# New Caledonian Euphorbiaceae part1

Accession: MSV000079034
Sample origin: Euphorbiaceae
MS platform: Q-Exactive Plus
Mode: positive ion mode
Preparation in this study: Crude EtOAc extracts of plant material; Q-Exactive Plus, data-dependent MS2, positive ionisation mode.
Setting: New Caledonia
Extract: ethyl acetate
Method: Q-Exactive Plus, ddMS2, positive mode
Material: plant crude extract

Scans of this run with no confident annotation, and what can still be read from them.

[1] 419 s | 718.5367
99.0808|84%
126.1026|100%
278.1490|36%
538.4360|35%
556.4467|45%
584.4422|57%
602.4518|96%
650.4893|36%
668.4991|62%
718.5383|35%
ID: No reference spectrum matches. No formula scored well. Low-mass fragments fit 99.0808 C6H11O+.

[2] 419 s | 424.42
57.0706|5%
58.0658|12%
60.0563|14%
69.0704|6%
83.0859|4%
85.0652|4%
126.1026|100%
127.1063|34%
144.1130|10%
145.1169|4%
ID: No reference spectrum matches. No formula scored well. Low-mass fragments fit 144.1130 C6H14N3O+, 69.0704 C5H9+, 58.0658 C3H8N+.

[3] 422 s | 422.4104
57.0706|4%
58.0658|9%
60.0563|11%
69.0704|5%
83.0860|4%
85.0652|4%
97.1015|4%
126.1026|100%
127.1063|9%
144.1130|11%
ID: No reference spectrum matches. No formula scored well. Low-mass fragments fit 144.1130 C6H14N3O+, 58.0658 C3H8N+.

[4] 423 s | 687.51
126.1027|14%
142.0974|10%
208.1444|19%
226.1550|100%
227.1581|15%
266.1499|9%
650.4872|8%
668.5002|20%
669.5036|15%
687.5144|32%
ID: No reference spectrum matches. No formula scored well. Low-mass fragments fit 142.0974 C6H12N3O+.

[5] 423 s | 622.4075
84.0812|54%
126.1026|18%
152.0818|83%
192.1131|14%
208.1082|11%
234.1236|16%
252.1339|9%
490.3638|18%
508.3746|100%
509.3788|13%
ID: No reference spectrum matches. No formula scored well. Low-mass fragments fit 152.0818 C7H10N3O+, 84.0812 C5H10N+.

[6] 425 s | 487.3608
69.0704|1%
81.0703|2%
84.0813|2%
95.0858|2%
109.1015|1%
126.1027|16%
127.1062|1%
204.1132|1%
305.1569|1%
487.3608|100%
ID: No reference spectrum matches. No formula scored well. Low-mass fragments fit 109.1015 C8H13+, 95.0858 C7H11+, 84.0813 C5H10N+, 81.0703 C6H9+, 69.0704 C5H9+.

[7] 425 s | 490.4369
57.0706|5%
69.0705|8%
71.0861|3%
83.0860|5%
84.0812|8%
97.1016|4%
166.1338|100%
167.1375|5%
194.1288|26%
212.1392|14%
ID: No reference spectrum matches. No formula scored well. Low-mass fragments fit 166.1338 C9H16N3+, 84.0812 C5H10N+, 83.0860 C6H11+, 69.0705 C5H9+.

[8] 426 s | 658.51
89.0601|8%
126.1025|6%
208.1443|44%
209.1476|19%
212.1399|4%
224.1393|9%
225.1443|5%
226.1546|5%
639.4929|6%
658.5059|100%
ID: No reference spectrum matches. No formula scored well. Low-mass fragments fit 89.0601 C4H9O2+.

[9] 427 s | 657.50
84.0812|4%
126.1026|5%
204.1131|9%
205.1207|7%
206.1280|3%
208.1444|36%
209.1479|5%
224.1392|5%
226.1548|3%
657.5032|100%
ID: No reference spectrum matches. No formula scored well. Low-mass fragments fit 84.0812 C5H10N+.

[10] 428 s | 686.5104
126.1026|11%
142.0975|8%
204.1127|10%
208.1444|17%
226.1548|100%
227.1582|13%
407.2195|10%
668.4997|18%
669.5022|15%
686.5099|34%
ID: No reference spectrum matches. No formula scored well. Low-mass fragments fit 142.0975 C6H12N3O+.

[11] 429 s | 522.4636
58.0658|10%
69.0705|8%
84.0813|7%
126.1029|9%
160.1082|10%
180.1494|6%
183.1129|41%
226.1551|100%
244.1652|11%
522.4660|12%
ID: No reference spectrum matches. No formula scored well. Low-mass fragments fit 160.1082 C6H14N3O2+, 84.0813 C5H10N+, 69.0705 C5H9+, 58.0658 C3H8N+.

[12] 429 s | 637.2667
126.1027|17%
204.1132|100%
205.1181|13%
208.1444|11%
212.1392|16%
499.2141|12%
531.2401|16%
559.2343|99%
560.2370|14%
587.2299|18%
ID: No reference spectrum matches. No formula scored well.

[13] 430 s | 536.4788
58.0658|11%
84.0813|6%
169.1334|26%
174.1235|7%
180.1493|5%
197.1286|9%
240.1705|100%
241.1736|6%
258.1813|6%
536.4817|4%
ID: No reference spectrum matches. No formula scored well. Low-mass fragments fit 174.1235 C7H16N3O2+, 84.0813 C5H10N+, 58.0658 C3H8N+.

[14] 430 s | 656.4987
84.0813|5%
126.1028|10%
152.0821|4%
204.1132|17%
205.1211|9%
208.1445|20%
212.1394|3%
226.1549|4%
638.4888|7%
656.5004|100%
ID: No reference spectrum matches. No formula scored well. Low-mass fragments fit 152.0821 C7H10N3O+, 84.0813 C5H10N+.

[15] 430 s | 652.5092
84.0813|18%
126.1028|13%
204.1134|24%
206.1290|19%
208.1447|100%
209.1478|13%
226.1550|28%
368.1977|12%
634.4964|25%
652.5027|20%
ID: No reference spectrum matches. No formula scored well. Low-mass fragments fit 84.0813 C5H10N+.

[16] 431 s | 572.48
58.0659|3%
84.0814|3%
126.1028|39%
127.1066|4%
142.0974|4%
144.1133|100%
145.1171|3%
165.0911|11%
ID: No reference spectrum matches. No formula scored well. Low-mass fragments fit 144.1133 C6H14N3O+.

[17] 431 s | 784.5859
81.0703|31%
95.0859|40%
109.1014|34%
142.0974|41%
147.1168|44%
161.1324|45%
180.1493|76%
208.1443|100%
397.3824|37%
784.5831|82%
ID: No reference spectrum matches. No formula scored well. Low-mass fragments fit 161.1324 C12H17+, 147.1168 C11H15+, 142.0974 C6H12N3O+, 109.1014 C8H13+, 95.0859 C7H11+, 81.0703 C6H9+.

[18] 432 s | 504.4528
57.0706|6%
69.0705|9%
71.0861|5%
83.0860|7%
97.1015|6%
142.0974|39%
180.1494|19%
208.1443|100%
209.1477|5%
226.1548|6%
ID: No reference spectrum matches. No formula scored well. Low-mass fragments fit 142.0974 C6H12N3O+, 97.1015 C7H13+, 83.0860 C6H11+, 71.0861 C5H11+, 69.0705 C5H9+, 57.0706 C4H9+.

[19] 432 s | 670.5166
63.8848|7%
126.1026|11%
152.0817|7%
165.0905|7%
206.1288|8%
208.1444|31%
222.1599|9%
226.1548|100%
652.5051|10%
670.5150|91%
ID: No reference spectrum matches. No formula scored well. Low-mass fragments fit 152.0817 C7H10N3O+.

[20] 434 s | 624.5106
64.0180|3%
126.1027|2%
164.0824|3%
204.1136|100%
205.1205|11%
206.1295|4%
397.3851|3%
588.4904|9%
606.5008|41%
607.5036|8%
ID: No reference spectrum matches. No formula scored well.

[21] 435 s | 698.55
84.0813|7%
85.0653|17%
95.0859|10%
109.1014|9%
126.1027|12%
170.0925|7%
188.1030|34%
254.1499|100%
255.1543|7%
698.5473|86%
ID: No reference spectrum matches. No formula scored well. Low-mass fragments fit 170.0925 C7H12N3O2+, 109.1014 C8H13+, 95.0859 C7H11+, 85.0653 C5H9O+, 84.0813 C5H10N+.

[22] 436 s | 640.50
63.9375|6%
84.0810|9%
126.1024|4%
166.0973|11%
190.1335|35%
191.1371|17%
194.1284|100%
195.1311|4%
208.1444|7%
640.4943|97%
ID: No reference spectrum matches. No formula scored well. Low-mass fragments fit 166.0973 C8H12N3O+, 84.0810 C5H10N+.

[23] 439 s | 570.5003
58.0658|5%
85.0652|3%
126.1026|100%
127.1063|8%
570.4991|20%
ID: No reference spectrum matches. No formula scored well.

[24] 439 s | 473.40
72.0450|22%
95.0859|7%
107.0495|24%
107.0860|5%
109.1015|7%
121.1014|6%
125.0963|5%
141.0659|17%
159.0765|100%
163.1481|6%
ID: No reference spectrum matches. No formula scored well. Low-mass fragments fit 163.1481 C12H19+, 159.0765 C6H11N2O3+, 141.0659 C6H9N2O2+, 125.0963 C8H13O+, 121.1014 C9H13+, 109.1015 C8H13+, 107.0860 C8H11+, 107.0495 C7H7O+, 95.0859 C7H11+, 72.0450 C3H6NO+.

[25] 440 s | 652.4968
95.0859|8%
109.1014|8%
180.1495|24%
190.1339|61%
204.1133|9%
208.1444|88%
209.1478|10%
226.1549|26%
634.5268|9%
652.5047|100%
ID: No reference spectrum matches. No formula scored well. Low-mass fragments fit 109.1014 C8H13+, 95.0859 C7H11+.

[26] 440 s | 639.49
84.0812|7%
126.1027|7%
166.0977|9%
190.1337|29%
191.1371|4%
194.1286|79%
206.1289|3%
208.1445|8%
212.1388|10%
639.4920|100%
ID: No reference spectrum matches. No formula scored well. Low-mass fragments fit 166.0977 C8H12N3O+, 84.0812 C5H10N+.

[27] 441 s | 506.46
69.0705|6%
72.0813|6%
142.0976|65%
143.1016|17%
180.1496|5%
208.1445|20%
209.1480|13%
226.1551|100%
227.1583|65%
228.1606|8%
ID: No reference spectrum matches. No formula scored well. Low-mass fragments fit 142.0976 C6H12N3O+, 72.0813 C4H10N+, 69.0705 C5H9+.

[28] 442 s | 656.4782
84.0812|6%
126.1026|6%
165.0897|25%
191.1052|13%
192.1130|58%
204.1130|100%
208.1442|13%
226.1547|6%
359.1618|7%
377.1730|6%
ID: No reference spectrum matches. No formula scored well. Low-mass fragments fit 84.0812 C5H10N+.

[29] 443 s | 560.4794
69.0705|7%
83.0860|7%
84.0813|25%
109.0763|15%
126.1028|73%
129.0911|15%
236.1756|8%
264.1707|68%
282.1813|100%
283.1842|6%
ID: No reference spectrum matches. No formula scored well. Low-mass fragments fit 129.0911 C7H13O2+, 109.0763 C6H9N2+, 84.0813 C5H10N+, 83.0860 C6H11+, 69.0705 C5H9+.

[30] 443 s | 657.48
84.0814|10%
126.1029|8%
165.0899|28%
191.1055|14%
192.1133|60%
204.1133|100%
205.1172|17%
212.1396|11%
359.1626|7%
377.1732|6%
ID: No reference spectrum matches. No formula scored well. Low-mass fragments fit 84.0814 C5H10N+.

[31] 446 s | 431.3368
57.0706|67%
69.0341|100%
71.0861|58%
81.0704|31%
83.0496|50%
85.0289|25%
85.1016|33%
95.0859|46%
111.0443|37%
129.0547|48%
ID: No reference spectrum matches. No formula scored well. Low-mass fragments fit 129.0547 C6H9O3+, 111.0443 C6H7O2+, 95.0859 C7H11+, 85.1016 C6H13+, 85.0289 C4H5O2+, 83.0496 C5H7O+, 81.0704 C6H9+, 71.0861 C5H11+, 69.0341 C4H5O+, 57.0706 C4H9+.

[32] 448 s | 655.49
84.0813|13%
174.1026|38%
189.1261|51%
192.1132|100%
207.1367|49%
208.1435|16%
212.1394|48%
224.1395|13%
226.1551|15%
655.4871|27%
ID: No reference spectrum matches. No formula scored well. Low-mass fragments fit 174.1026 C10H12N3+, 84.0813 C5H10N+.

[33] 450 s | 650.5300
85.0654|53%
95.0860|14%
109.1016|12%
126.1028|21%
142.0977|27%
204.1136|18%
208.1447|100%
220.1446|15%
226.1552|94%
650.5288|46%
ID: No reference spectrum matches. No formula scored well. Low-mass fragments fit 142.0977 C6H12N3O+, 109.1016 C8H13+, 95.0860 C7H11+, 85.0654 C5H9O+.

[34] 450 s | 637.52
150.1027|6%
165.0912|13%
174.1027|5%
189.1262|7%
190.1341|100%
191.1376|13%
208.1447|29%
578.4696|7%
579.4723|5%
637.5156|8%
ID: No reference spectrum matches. No formula scored well. Low-mass fragments fit 174.1027 C10H12N3+, 150.1027 C8H12N3+.
